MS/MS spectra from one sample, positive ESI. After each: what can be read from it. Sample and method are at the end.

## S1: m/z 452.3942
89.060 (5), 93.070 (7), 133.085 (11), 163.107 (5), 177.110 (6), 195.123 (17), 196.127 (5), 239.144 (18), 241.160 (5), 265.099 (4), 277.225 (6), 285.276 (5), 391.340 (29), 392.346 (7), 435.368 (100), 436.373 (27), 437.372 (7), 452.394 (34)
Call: [M+NH4]+ of C24H50O6; a weak lead is CCCCCCCCCCCCCCOCCOCCOCCOCCOCCO or something close to it. Retention 445 s.
Ranked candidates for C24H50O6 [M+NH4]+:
- CCCCCCCCCCCCCCOCCOCCOCCOCCOCCO, p=0.61
- none of these, p=0.39
Fragment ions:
- 452.394 = C24H54NO6+ (precursor)
- 435.368 = C24H51O6+
- 391.340 = C22H47O5+
- 195.123 = C8H19O5+
- 93.070 = C7H9+

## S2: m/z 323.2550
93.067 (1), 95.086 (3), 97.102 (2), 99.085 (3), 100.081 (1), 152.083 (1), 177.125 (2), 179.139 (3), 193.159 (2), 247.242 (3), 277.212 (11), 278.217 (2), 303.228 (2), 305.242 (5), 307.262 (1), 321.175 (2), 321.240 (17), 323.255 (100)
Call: Ion formula C20H35O3+; adduct and structure open. This scan alone may not settle the call. Retention 434 s.

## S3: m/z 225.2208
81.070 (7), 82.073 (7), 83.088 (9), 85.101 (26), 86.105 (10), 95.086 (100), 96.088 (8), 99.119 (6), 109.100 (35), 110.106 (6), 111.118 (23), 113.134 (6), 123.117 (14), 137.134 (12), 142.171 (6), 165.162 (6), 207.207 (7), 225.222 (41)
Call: Ion formula C15H29O+; adduct and structure open. This scan alone may not settle the call. Retention 438 s.
Ranked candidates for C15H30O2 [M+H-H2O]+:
- Pentadecanoic acid, CCCCCCCCCCCCCCC(=O)O, p=0.18
- 2-hydroxypentadecan-4-one, CCCCCCCCCCCC(=O)CC(C)O, p=0.07
- 1-hydroxypentadecan-4-one, CCCCCCCCCCCC(=O)CCCO, p=0.05
- none of these, p=0.70
Fragment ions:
- 225.222 = C15H29O+ (precursor)
- 123.117 = C9H15+
- 109.100 = C8H13+
- 95.086 = C7H11+
- 85.101 = C6H13+
- 81.070 = C6H9+

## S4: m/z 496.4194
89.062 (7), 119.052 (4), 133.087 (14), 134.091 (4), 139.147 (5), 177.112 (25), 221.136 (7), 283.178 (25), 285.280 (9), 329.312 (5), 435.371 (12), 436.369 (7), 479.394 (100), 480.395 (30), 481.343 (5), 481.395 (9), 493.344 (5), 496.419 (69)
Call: Ion C26H58NO7+, likely [M+NH4]+ of C26H54O7; structure open. This scan alone may not settle the call. Retention 443 s.
Ranked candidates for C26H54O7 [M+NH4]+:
- 3,6,9,12,15,18-Hexaoxadotriacontan-1-ol, CCCCCCCCCCCCCCOCCOCCOCCOCCOCCOCCO, p=0.24
- none of these, p=0.76
Fragment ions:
- 496.419 = C26H58NO7+ (precursor)
- 479.394 = C26H55O7+
- 435.371 = C24H51O6+
- 139.147 = C10H19+

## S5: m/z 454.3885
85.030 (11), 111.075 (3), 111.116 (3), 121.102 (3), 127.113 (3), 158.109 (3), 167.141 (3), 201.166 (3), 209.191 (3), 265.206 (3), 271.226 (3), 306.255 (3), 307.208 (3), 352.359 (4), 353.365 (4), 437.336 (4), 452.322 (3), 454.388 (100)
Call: Ion formula probably C27H52NO4+. This scan alone may not settle the call. Retention 426 s.

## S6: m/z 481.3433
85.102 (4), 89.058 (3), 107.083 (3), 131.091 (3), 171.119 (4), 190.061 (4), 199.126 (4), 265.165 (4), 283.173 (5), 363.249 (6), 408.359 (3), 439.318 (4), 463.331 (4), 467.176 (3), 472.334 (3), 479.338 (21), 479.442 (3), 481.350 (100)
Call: Losses from the precursor: H2O to 463.331. Fragments with one fitting formula: 85.102 C6H13+. Retention 428 s.

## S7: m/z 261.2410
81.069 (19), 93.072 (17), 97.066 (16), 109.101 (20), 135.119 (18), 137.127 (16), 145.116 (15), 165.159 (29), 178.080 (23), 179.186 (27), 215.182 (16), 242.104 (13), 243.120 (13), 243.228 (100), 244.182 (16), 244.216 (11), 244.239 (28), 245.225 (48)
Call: Ion formula probably C15H33O3+. This scan alone may not settle the call. Retention 439 s.

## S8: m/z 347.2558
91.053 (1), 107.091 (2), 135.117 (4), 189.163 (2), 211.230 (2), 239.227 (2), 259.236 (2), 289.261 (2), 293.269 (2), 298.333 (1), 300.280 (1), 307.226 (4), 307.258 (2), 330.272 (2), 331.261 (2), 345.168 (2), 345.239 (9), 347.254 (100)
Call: Ion formula probably C20H36NaO3+. Another ion of the same compound would help confirm this. Retention 429 s.

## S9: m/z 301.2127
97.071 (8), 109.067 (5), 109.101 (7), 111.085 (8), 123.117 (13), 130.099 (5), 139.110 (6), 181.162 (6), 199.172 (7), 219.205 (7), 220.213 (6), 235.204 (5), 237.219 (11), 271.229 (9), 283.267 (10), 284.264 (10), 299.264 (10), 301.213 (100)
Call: Ion formula probably C18H30NaO2+. Another ion of the same compound would help confirm this. Retention 436 s.

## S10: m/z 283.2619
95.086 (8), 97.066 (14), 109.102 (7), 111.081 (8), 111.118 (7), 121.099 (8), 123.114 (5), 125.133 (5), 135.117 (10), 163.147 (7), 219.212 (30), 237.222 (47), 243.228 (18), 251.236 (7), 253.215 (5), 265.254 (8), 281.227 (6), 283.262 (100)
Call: Ion C18H35O2+, likely [M+H]+ of C18H34O2; structure open. Retention 430 s.
Fragment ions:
- 283.262 = C18H35O2+ (precursor)
- 265.254 = C18H33O+
- 253.215 = C16H29O2+
- 251.236 = C17H31O+
- 237.222 = C16H29O+
- 219.212 = C16H27+
- 135.117 = C10H15+
- 125.133 = C9H17+
- 111.118 = C8H15+
- 111.081 = C7H11O+
- 109.102 = C8H13+
- 97.066 = C6H9O+
- 95.086 = C7H11+

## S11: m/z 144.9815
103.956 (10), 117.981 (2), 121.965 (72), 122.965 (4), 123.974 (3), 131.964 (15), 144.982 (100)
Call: Likely inorganic or metal-containing ion. Retention 448 s.

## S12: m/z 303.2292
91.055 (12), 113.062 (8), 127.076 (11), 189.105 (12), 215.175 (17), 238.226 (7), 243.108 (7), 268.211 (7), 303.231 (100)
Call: Ion formula C18H32NaO2+; adduct and structure open. Another ion of the same compound would help confirm this. Retention 451 s.

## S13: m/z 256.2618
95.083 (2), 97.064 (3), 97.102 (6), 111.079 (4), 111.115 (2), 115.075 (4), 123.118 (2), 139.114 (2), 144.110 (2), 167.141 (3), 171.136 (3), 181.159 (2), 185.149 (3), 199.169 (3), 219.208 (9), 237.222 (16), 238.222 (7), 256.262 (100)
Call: Ion formula probably C16H34NO+. This scan alone may not settle the call. Retention 427 s.

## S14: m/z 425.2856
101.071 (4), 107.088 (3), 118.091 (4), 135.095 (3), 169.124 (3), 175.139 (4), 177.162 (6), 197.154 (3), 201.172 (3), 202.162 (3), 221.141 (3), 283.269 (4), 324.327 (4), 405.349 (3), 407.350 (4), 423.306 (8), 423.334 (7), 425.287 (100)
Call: Ion formula probably C22H42NaO6+. Another ion of the same compound would help confirm this. Retention 448 s.

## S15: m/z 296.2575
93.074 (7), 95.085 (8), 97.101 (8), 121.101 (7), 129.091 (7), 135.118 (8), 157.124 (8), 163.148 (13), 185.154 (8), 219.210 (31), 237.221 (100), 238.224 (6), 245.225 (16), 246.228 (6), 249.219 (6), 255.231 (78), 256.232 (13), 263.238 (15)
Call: Ion formula probably C18H34NO2+. This scan alone may not settle the call. Retention 430 s.
Fragment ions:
- 255.231 = C16H31O2+
- 249.219 = C17H29O+
- 237.221 = C16H29O+
- 219.210 = C16H27+
- 185.154 = C11H21O2+
- 163.148 = C12H19+
- 129.091 = C7H13O2+
- 121.101 = C9H13+
- 97.101 = C7H13+
- 95.085 = C7H11+

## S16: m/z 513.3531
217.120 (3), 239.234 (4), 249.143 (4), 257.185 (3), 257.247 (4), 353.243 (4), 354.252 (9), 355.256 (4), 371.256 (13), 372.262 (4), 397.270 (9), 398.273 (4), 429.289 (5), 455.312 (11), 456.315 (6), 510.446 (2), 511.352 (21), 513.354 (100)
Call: Ion formula probably C30H50NaO5+. Retention 451 s.
Fragment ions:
- 397.270 = C24H38NaO3+
- 353.243 = C22H34NaO2+
- 257.247 = C16H33O2+
- 217.120 = C12H18NaO2+

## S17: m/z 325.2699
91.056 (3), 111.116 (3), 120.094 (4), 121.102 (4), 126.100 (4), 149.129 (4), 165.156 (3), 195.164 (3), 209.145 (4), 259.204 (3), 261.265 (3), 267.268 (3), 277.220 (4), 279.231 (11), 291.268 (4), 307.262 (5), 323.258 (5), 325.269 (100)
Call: Ion formula C18H38NaO3+; adduct and structure open. Another ion of the same compound would help confirm this. Retention 447 s.

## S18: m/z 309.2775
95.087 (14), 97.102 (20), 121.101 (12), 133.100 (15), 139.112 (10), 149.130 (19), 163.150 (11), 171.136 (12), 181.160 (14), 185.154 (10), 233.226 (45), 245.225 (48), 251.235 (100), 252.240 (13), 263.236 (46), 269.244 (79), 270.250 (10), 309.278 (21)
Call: Ion formula C20H37O2+; adduct and structure open. This scan alone may not settle the call. Retention 448 s.
Fragment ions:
- 309.278 = C20H37O2+ (precursor)
- 263.236 = C18H31O+
- 251.235 = C17H31O+
- 245.225 = C18H29+
- 233.226 = C17H29+
- 185.154 = C11H21O2+
- 139.112 = C9H15O+
- 133.100 = C10H13+
- 121.101 = C9H13+
- 97.102 = C7H13+

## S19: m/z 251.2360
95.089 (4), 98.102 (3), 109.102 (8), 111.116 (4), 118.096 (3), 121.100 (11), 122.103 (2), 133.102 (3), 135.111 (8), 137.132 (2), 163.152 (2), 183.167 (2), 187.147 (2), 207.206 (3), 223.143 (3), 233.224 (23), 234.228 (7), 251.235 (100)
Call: Ion formula C17H31O+; adduct and structure open. Retention 451 s.
Fragment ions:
- 251.235 = C17H31O+ (precursor)
- 233.224 = C17H29+
- 137.132 = C10H17+
- 133.102 = C10H13+
- 121.100 = C9H13+
- 111.116 = C8H15+
- 109.102 = C8H13+

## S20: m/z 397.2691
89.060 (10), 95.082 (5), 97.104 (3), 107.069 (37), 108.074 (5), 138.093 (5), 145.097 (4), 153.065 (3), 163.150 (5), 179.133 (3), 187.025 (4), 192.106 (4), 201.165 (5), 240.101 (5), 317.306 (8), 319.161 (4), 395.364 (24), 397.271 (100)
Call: Fragments with one fitting formula: 107.069 C4H11O3+, 89.060 C4H9O2+. Commonly read as 89.060 (polyethylene glycol unit), though other structures fit. Retention 429 s.

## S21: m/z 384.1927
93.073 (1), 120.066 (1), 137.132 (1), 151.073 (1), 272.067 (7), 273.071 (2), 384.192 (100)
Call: Tentatively Octocrylene, CCCCC(CC)COC(=O)C(C#N)=C(c1ccccc1)c1ccccc1 (C24H27NO2, [M+Na]+). Another ion of the same compound would help confirm this. Retention 439 s.
Fragment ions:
- 384.192 = C24H27NNaO2+ (precursor)
- 272.067 = C16H11NNaO2+
- 151.073 = C7H12NaO2+
- 137.132 = C10H17+

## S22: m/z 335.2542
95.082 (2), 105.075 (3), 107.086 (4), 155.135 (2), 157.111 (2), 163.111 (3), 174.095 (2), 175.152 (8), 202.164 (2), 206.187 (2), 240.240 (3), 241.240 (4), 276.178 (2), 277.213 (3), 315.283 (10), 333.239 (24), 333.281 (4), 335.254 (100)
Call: Ion formula probably C19H36NaO3+. Another ion of the same compound would help confirm this. Retention 432 s.

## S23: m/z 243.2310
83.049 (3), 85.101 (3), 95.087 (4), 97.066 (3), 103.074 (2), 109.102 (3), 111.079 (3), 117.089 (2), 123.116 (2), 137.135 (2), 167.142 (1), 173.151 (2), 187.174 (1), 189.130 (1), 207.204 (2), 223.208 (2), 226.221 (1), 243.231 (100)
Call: Ion formula C15H31O2+; adduct and structure open. Retention 434 s.

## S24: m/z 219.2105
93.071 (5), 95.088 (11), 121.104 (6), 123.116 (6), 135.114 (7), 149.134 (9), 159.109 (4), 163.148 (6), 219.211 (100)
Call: Ion formula C16H27+; adduct and structure open. This scan alone may not settle the call. Retention 435 s.

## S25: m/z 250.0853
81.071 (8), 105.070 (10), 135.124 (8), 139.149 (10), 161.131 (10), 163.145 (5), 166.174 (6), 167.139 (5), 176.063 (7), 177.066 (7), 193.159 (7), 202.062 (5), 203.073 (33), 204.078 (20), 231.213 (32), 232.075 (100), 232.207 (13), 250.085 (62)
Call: Ion formula probably C16H12NO2+. This scan alone may not settle the call. Retention 442 s.
Fragment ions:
- 250.085 = C16H12NO2+ (precursor)
- 232.075 = C16H10NO+

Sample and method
Sample origin: Homo sapiens
Mass spectrometer: maXis
Preparation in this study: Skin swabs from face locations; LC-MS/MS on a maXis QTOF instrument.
Sample metadata: material: facial skin swab; treatment: Colgate facial cleanser; time: day 14, 4 hours after use
Dataset: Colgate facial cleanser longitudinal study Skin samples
Keywords: Facial cleanser, skin, temporal
Accession: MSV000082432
